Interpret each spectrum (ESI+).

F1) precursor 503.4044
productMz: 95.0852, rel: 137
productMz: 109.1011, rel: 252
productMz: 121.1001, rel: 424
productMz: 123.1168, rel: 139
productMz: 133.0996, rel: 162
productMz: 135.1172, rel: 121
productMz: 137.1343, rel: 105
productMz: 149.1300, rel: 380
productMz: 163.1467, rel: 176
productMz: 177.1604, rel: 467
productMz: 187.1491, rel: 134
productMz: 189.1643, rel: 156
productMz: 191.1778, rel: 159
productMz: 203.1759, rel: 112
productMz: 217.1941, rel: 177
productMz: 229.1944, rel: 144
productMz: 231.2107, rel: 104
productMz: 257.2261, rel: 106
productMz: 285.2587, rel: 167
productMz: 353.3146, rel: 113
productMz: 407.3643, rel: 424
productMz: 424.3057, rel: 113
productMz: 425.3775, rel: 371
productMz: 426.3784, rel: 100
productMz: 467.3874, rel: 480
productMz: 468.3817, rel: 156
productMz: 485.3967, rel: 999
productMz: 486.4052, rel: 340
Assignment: Ion formula probably C32H55O4+. (p = 0.58). It comes off at 10.0 min.
Peak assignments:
485.3967 C32H53O3+
467.3874 C32H51O2+
425.3775 C30H49O+
407.3643 C30H47+
285.2587 C21H33+
257.2261 C19H29+
231.2107 C17H27+
229.1944 C17H25+
217.1941 C16H25+
191.1778 C14H23+
189.1643 C14H21+
187.1491 C14H19+
163.1467 C12H19+
135.1172 C10H15+
133.0996 C10H13+
123.1168 C9H15+
121.1001 C9H13+
109.1011 C8H13+
95.0852 C7H11+

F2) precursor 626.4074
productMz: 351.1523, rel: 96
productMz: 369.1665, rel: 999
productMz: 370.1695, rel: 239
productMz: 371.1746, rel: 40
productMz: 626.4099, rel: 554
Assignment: Ranked ion formulas (unconfirmed): C30H60NO12+, score 0.08. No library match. It comes off at 11.0 min.

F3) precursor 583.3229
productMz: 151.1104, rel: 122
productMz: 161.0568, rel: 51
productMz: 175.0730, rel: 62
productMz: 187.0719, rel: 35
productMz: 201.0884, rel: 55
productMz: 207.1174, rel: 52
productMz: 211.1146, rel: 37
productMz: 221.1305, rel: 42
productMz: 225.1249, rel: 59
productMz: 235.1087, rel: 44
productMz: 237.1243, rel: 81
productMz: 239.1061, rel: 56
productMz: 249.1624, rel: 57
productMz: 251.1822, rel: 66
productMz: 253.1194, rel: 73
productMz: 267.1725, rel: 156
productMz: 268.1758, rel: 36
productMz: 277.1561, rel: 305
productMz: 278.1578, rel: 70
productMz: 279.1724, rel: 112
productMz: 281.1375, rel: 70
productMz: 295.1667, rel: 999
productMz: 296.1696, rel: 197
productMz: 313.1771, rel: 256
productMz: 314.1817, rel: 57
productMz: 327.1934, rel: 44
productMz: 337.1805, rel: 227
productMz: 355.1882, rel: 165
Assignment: Ion formula probably C34H47O8+. (p = 0.51). It comes off at 9.9 min.
Peak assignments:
355.1882 C22H27O4+
337.1805 C22H25O3+
327.1934 C21H27O3+
313.1771 C20H25O3+
295.1667 C20H23O2+
281.1375 C15H21O5+
279.1724 C20H23O+
277.1561 C20H21O+
267.1725 C19H23O+
253.1194 C17H17O2+
251.1822 C12H27O5+
249.1624 C19H21+
239.1061 C16H15O2+
237.1243 C17H17O+
235.1087 C17H15O+
225.1249 C16H17O+
221.1305 C17H17+
207.1174 C16H15+
201.0884 C13H13O2+
175.0730 C11H11O2+
151.1104 C10H15O+

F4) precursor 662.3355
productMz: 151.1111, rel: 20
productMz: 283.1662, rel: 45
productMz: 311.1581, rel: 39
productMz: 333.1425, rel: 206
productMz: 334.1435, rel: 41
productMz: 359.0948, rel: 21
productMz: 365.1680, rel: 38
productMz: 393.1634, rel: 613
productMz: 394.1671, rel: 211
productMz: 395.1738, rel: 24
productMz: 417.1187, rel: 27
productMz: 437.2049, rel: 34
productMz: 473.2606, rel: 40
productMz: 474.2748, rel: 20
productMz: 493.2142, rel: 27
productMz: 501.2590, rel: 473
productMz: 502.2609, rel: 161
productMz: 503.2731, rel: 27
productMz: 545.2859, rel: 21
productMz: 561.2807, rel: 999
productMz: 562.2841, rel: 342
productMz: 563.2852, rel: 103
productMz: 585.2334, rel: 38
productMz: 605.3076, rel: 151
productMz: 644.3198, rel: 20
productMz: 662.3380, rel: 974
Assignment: Ranked ion formulas (unconfirmed): C31H52NO14+, score 0.13. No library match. It comes off at 9.9 min.

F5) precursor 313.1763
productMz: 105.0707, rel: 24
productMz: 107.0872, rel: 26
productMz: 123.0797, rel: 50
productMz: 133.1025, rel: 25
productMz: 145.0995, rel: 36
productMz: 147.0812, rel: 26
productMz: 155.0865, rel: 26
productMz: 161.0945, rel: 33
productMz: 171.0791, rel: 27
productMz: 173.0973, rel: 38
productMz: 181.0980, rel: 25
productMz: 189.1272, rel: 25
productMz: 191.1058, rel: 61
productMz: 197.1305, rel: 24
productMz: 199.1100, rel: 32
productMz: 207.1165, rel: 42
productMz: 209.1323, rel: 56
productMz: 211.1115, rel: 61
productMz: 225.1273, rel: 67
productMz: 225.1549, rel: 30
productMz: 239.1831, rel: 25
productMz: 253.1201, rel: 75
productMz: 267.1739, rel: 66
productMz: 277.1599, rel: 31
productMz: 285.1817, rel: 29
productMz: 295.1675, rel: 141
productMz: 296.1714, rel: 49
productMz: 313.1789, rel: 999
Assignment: Ion formula C20H25O3+; adduct and structure open. A better scan would help confirm this. (p = 0.94). It comes off at 13.0 min.
Peak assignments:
313.1789 C20H25O3+ (precursor)
295.1675 C20H23O2+
285.1817 C19H25O2+
277.1599 C20H21O+
267.1739 C19H23O+
253.1201 C17H17O2+
225.1273 C16H17O+
211.1115 C15H15O+
209.1323 C16H17+
207.1165 C16H15+
199.1100 C14H15O+
197.1305 C15H17+
191.1058 C12H15O2+
189.1272 C13H17O+
173.0973 C12H13O+
171.0791 C12H11O+
161.0945 C11H13O+
155.0865 C12H11+
147.0812 C10H11O+
145.0995 C11H13+
133.1025 C10H13+
123.0797 C8H11O+
107.0872 C8H11+
105.0707 C8H9+

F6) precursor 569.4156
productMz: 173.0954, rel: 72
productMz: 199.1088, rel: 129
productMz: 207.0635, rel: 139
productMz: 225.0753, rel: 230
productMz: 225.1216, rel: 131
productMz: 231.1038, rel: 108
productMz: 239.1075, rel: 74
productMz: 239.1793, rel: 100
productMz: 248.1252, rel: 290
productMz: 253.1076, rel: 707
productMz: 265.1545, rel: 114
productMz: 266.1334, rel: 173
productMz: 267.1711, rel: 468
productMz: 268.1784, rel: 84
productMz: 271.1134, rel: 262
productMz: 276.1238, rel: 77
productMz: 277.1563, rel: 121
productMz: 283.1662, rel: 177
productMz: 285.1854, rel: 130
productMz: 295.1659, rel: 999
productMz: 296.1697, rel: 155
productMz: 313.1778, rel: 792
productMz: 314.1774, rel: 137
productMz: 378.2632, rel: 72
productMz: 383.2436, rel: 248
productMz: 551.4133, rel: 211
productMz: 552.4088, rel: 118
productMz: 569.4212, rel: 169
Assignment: Ranked ion formulas (unconfirmed): C31H57N2O7+, score 0.19. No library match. It comes off at 12.9 min.

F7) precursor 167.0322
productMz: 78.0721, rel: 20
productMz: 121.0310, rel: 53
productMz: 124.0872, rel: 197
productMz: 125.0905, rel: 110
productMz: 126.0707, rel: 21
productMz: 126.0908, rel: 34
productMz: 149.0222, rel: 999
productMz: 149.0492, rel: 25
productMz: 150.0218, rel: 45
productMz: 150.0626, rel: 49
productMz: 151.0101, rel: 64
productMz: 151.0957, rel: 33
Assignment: Precursor loses H2O to 149.0222. Ranked ion formulas (unconfirmed): C8H7O4+, score 0.46. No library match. It comes off at 12.6 min.

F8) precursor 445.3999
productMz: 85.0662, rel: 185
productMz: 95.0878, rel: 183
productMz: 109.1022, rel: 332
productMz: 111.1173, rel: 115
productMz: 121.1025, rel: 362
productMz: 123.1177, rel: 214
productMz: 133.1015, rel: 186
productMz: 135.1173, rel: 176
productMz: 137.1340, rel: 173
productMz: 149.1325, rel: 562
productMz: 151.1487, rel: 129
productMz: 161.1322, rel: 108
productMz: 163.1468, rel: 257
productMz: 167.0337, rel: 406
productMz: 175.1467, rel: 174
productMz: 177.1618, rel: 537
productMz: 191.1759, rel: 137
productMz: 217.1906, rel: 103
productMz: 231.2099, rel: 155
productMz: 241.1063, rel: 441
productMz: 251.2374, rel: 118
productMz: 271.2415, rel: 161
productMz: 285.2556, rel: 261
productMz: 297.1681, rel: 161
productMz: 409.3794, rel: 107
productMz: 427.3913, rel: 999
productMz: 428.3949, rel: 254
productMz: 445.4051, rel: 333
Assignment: Ion formula probably C30H53O2+. A better scan would help confirm this. (p = 0.85). It comes off at 11.1 min.
Peak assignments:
445.4051 C30H53O2+ (precursor)
427.3913 C30H51O+
409.3794 C30H49+
285.2556 C21H33+
271.2415 C20H31+
251.2374 C17H31O+
231.2099 C17H27+
177.1618 C13H21+
175.1467 C13H19+
163.1468 C12H19+
161.1322 C12H17+
151.1487 C11H19+
149.1325 C11H17+
137.1340 C10H17+
135.1173 C10H15+
133.1015 C10H13+
123.1177 C9H15+
121.1025 C9H13+
111.1173 C8H15+
109.1022 C8H13+
85.0662 C5H9O+

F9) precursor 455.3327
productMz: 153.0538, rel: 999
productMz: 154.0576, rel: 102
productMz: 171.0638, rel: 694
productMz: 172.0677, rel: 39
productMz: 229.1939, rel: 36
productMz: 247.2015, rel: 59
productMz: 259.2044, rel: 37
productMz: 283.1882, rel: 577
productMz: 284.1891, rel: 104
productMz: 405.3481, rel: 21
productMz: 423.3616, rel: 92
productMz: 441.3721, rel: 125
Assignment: Ion formula probably C26H47O6+. This ion alone may not settle the call. (p = 0.54). It comes off at 12.1 min.
Peak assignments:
283.1882 C16H27O4+
171.0638 C8H11O4+
153.0538 C8H9O3+

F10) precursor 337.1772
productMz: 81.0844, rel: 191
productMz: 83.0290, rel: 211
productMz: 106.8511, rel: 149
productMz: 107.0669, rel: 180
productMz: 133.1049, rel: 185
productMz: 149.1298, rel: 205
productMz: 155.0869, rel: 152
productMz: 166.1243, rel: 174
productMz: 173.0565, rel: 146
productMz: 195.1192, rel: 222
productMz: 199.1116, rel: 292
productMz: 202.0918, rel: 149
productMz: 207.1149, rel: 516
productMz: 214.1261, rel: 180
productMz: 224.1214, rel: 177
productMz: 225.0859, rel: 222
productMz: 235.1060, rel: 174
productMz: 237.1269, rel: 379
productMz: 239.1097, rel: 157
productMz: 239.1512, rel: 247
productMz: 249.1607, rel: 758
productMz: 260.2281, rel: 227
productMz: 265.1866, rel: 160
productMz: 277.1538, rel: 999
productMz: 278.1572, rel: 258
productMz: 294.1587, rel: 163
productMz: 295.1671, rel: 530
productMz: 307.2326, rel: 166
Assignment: Precursor loses C2H2O to 295.1671, C2H4O2 to 277.1538. No confident formula. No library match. It comes off at 9.9 min.

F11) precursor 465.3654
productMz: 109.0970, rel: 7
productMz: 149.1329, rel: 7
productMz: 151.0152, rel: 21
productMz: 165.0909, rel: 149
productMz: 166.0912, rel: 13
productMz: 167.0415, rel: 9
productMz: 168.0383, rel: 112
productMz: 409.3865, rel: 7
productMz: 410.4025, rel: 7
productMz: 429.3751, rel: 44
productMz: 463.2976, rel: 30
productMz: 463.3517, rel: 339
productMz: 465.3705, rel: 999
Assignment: Ion formula probably C30H50NaO2+. This ion alone may not settle the call. It comes off at 11.4 min.

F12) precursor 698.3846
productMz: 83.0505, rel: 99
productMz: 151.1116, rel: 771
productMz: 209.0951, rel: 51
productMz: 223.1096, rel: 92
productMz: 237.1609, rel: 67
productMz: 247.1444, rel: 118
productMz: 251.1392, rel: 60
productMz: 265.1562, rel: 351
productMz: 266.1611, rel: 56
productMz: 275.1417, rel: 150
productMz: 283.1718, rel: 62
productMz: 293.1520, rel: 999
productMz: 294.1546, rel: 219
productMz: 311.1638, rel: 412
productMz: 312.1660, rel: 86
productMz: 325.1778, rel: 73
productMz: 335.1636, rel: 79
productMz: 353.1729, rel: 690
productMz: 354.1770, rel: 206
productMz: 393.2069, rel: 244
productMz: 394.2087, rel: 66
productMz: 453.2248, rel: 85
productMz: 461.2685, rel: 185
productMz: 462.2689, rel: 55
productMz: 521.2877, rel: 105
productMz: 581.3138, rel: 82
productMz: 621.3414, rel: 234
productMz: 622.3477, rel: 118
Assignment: No confident formula. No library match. It comes off at 11.0 min.

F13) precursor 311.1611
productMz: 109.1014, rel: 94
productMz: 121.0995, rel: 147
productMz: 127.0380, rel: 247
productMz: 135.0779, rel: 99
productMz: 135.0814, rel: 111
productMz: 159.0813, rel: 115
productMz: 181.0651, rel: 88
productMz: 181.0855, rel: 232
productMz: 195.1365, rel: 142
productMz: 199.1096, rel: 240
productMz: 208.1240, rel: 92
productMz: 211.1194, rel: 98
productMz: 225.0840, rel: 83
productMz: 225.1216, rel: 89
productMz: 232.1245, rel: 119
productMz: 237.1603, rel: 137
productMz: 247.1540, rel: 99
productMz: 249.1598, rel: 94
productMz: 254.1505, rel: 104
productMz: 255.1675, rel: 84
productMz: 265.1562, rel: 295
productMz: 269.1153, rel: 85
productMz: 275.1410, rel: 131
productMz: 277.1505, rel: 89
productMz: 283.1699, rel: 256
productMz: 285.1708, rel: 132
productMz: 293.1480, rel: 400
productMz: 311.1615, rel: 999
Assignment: Ion formula probably C20H23O3+. A better scan would help confirm this. (p = 0.68). It comes off at 11.0 min.
Peak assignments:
311.1615 C20H23O3+ (precursor)
283.1699 C19H23O2+
275.1410 C20H19O+
269.1153 C17H17O3+
265.1562 C19H21O+
199.1096 C14H15O+
195.1365 C12H19O2+
181.0855 C10H13O3+
181.0651 C13H9O+
159.0813 C11H11O+
135.0814 C9H11O+
127.0380 C6H7O3+
121.0995 C9H13+
109.1014 C8H13+

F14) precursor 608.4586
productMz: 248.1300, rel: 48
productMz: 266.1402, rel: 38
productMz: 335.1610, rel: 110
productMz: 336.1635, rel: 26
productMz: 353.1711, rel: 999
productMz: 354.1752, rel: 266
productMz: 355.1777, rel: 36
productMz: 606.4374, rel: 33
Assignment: Ion formula probably C34H62N3O6+. This ion alone may not settle the call. (p = 0.59). It comes off at 13.1 min.
Peak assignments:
353.1711 C17H25N2O6+

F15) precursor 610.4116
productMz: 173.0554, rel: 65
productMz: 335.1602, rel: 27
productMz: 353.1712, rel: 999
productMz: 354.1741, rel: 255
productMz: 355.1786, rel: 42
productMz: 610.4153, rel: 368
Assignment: Ranked ion formulas (unconfirmed): C30H61NO9P+, score 0.16. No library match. It comes off at 12.8 min.

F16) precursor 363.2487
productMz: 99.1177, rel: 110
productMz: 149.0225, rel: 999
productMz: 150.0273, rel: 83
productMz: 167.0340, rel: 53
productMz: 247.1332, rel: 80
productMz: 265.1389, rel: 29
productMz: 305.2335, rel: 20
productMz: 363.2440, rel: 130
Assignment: Tentatively Diheptyl phthalate, CCCCCCCOC(=O)c1ccccc1C(=O)OCCCCCCC or a related isomer (C22H34O4, [M+H]+). Likely class: Benzene and substituted derivatives. (p = 0.66). It comes off at 10.5 min.
Peak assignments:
247.1332 C15H19O3+
167.0340 C8H7O4+
149.0225 C8H5O3+
99.1177 C7H15+
Ranked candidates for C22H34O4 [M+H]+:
Diisoheptyl phthalate, CC(C)CCCCOC(=O)c1ccccc1C(=O)OCCCCC(C)C 24%
Diheptyl phthalate, CCCCCCCOC(=O)c1ccccc1C(=O)OCCCCCCC 13%
bis(4-methylhexyl) benzene-1,2-dicarboxylate, CCC(C)CCCOC(=O)c1ccccc1C(=O)OCCCC(C)CC 8%
bis(4,4-dimethylpentyl) benzene-1,2-dicarboxylate, CC(C)(C)CCCOC(=O)c1ccccc1C(=O)OCCCC(C)(C)C 6%
bis(2,4-dimethylpentan-3-yl) benzene-1,2-dicarboxylate, CC(C)C(OC(=O)c1ccccc1C(=O)OC(C(C)C)C(C)C)C(C)C 4%
other 45%

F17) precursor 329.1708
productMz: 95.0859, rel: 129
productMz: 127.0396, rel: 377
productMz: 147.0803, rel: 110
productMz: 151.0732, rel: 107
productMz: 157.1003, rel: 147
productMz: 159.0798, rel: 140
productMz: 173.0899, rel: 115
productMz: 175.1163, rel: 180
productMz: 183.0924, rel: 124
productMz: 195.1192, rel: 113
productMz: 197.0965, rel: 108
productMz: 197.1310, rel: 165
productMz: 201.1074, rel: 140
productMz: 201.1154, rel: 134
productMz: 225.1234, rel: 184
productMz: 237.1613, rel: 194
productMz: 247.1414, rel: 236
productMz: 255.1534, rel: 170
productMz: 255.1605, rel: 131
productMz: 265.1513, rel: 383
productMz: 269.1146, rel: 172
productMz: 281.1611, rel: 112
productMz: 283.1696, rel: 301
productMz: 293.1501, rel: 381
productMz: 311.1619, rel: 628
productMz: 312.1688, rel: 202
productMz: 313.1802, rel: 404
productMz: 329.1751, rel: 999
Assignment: Precursor loses H2O to 311.1619, 2 H2O to 293.1501, C5H8O4 to 197.1310. Fragments with one fitting formula: 95.0859 C7H11+. No confident formula. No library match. It comes off at 11.0 min.

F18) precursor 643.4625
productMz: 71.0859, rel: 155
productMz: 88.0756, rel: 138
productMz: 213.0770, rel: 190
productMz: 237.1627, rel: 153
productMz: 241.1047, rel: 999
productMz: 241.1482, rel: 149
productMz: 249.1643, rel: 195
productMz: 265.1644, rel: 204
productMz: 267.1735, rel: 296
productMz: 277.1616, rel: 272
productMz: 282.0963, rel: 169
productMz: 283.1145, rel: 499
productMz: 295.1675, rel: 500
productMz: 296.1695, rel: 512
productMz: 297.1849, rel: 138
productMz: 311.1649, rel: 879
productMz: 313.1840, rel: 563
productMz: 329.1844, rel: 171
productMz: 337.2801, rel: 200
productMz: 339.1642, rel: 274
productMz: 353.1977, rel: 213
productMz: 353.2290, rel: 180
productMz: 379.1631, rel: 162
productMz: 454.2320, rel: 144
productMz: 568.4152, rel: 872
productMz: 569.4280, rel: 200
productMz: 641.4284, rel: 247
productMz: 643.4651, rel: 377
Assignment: Fragments with one fitting formula: 88.0756 C4H10NO+, 71.0859 C5H11+. No confident formula. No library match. It comes off at 11.4 min.

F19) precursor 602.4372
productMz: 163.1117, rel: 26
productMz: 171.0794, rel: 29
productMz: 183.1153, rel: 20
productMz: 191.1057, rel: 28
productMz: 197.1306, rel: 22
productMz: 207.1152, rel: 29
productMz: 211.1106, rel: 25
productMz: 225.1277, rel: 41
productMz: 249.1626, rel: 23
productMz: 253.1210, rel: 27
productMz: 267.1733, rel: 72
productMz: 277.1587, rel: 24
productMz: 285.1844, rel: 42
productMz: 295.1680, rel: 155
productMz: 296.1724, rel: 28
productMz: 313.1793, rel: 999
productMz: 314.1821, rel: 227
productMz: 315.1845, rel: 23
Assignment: Likely formula C36H56O6 ([M+NH4]+, ion C36H60NO6+). (p = 0.79). It comes off at 13.0 min.
Peak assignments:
313.1793 C20H25O3+
295.1680 C20H23O2+
285.1844 C19H25O2+
267.1733 C19H23O+
225.1277 C16H17O+

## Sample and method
Source given for the study: eudicotyledons
Instrument: Maxis II q-TOF
Preparation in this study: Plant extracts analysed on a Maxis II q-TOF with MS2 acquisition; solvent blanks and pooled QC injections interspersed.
Title: Various plant parts
